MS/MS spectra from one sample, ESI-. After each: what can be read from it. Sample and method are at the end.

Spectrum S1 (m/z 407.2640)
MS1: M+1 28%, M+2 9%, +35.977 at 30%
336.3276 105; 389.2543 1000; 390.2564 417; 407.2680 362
Ion formula probably C24H39O3S-. This scan alone may not settle the call. It comes off at 8.6 min.

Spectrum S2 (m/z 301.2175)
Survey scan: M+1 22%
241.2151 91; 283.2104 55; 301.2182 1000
The ion is C20H29O2-. This scan alone may not settle the call. It comes off at 8.6 min.

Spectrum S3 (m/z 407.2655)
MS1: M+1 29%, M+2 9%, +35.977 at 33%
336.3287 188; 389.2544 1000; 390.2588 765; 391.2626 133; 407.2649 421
Ion formula probably C20H39O8-. This scan alone may not settle the call. It comes off at 8.6 min.

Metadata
Organism or sample type: Asparagopsis taxiformis
Instrument: Bruker timsTOF
Study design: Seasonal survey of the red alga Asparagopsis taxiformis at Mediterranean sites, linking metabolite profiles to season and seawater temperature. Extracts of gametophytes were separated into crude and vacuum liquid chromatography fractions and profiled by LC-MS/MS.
Material: gametophyte thalli
Sampling year: 2022
Time: Summer
Sample: site: Shikmona; month: 8
Title: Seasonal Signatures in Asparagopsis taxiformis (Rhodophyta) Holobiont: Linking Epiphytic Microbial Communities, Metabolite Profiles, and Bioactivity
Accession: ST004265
